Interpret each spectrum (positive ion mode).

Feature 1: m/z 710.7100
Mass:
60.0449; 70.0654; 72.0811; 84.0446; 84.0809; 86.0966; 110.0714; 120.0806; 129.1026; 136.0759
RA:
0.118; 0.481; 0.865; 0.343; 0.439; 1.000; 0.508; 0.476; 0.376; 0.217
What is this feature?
Low-mass fragments fit 136.0759 C8H10NO+, 129.1026 C6H13N2O+, 120.0806 C8H10N+, 86.0966 C5H12N+, 84.0809 C5H10N+, 84.0446 C4H6NO+, 72.0811 C4H10N+, 70.0654 C4H8N+, 60.0449 C2H6NO+. Possible markers: 136.0759 (tyrosine immonium), 120.0806 (phenylalanine immonium), 86.0966 (leucine or isoleucine immonium). Formula: undetermined. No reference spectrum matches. RT 4.7 min.

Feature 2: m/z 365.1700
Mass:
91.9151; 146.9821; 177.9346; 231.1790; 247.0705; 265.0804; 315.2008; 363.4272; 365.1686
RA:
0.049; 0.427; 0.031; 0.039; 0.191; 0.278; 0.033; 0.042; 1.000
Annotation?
[M+Na]+ of C14H31O7P, probably bis(2-butoxyethyl) 2-hydroxyethyl phosphate, CCCCOCCOP(=O)(OCCO)OCCOCCCC. Likely class: Organic phosphoric acids and derivatives. RT 4.7 min.
Annotated peaks: 365.1686: precursor; 265.0804: C8H19NaO6P+ (C6H12O lost); 247.0705: C8H17NaO5P+ (C6H14O2 lost); 146.9821: C2H5NaO4P+
Possible structures for C14H31O7P [M+Na]+ (probability): bis(2-butoxyethyl) 2-hydroxyethyl phosphate, CCCCOCCOP(=O)(OCCO)OCCOCCCC 71%; none of these 29%

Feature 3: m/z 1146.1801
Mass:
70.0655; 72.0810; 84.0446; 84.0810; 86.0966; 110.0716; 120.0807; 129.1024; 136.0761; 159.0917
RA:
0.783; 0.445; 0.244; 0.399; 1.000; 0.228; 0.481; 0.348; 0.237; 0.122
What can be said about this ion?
Low-mass fragments fit 159.0917 C10H11N2+, 136.0761 C8H10NO+, 129.1024 C6H13N2O+, 120.0807 C8H10N+, 86.0966 C5H12N+, 84.0810 C5H10N+, 84.0446 C4H6NO+, 72.0810 C4H10N+, 70.0655 C4H8N+. Possible markers: 136.0761 (tyrosine immonium), 120.0807 (phenylalanine immonium), 86.0966 (leucine or isoleucine immonium). Formula: undetermined. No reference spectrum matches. RT 4.9 min.

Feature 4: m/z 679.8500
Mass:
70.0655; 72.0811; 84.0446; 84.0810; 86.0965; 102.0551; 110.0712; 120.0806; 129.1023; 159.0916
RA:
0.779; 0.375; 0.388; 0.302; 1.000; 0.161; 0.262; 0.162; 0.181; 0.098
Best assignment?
Low-mass fragments fit 159.0916 C10H11N2+, 120.0806 C8H10N+, 110.0712 C5H8N3+, 102.0551 C4H8NO2+, 86.0965 C5H12N+, 84.0810 C5H10N+, 84.0446 C4H6NO+, 72.0811 C4H10N+, 70.0655 C4H8N+. Possible markers: 120.0806 (phenylalanine immonium), 110.0712 (histidine immonium), 86.0965 (leucine or isoleucine immonium). Formula: undetermined. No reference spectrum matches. RT 5.1 min.

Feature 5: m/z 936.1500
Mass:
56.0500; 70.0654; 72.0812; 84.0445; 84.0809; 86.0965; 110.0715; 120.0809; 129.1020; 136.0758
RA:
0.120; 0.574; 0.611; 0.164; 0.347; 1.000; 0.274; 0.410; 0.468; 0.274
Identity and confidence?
Low-mass fragments fit 136.0758 C8H10NO+, 120.0809 C8H10N+, 86.0965 C5H12N+, 84.0809 C5H10N+, 84.0445 C4H6NO+, 72.0812 C4H10N+, 70.0654 C4H8N+, 56.0500 C3H6N+. Possible markers: 136.0758 (tyrosine immonium), 120.0809 (phenylalanine immonium), 86.0965 (leucine or isoleucine immonium). Formula: undetermined. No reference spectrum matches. RT 5.6 min.

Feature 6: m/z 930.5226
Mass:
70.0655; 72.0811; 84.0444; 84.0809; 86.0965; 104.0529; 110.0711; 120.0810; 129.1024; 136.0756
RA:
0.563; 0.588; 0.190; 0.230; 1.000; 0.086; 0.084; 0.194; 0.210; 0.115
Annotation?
Low-mass fragments fit 120.0810 C8H10N+, 110.0711 C5H8N3+, 86.0965 C5H12N+, 84.0809 C5H10N+, 84.0444 C4H6NO+, 72.0811 C4H10N+, 70.0655 C4H8N+. Possible markers: 120.0810 (phenylalanine immonium), 86.0965 (leucine or isoleucine immonium), 84.0809 (lysine or pipecolate immonium). Formula: undetermined. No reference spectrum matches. RT 5.9 min.

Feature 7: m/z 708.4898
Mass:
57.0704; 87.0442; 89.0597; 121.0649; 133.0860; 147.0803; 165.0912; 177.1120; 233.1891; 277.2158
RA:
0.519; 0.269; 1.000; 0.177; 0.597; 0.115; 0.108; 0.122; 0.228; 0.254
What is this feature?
[M+NH4]+ of C36H66O12, probably Octoxynol-11, CC(C)(C)CC(C)(C)c1ccc(OCCOCCOCCOCCOCCOCCOCCOCCOCCOCCOCCO)cc1. Likely class: Benzene and substituted derivatives. RT 6.4 min.
Annotated peaks: 277.2158: C18H29O2+ (piece *CCOCCOc1ccc(C(C)(C)CC(C)(C)C)cc1); 233.1891: C16H25O+ (piece *CCOc1ccc(C(C)(C)CC(C)(C)C)cc1); 177.1120: C8H17O4+ (piece *CCOCCOCCOCCO); 165.0912: C10H13O2+; 147.0803: C10H11O+; 133.0860: C6H13O3+ (piece *CCOCCOCCO); 121.0649: C8H9O+; 89.0597: C4H9O2+ (piece *CCOCCO); 87.0442: C4H7O2+; 57.0704: C4H9+ (piece *C(C)(C)C)
Possible structures for C36H66O12 [M+NH4]+ (probability): Octoxynol-11, CC(C)(C)CC(C)(C)c1ccc(OCCOCCOCCOCCOCCOCCOCCOCCOCCOCCOCCO)cc1 75%; CCCCCCCCc1ccc(OCCOCCOCCOCCOCCOCCOCCOCCOCCOCCOCCO)cc1 3%; none of these 22%

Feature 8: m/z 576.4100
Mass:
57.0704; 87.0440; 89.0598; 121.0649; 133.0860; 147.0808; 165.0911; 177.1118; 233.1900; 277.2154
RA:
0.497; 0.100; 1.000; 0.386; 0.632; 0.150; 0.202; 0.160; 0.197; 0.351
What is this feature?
[M+NH4]+ of C30H54O9; best candidate, uncertain: Anapoe-X-114, CC(C)(C)CC(C)(C)c1ccc(OCCOCCOCCOCCOCCOCCOCCOCCO)cc1. RT 6.5 min.
Annotated peaks: 277.2154: C18H29O2+; 233.1900: C16H25O+; 177.1118: C8H17O4+; 165.0911: C10H13O2+; 147.0808: C10H11O+; 133.0860: C6H13O3+; 121.0649: C8H9O+; 89.0598: C4H9O2+; 87.0440: C4H7O2+; 57.0704: C4H9+
Possible structures for C30H54O9 [M+NH4]+ (probability): Anapoe-X-114, CC(C)(C)CC(C)(C)c1ccc(OCCOCCOCCOCCOCCOCCOCCOCCO)cc1 53%; CCCCCCCCc1ccc(OCCOCCOCCOCCOCCOCCOCCOCCO)cc1 11%; none of these 36%

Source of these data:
Organism: Mus musculus
Acquired on: Q Exactive
Preparation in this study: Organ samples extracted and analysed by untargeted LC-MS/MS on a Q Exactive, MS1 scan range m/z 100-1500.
Sample: sex: female
Project: ABX 3D Mouse Plates 22-28
Tags: 3DMouse
Repository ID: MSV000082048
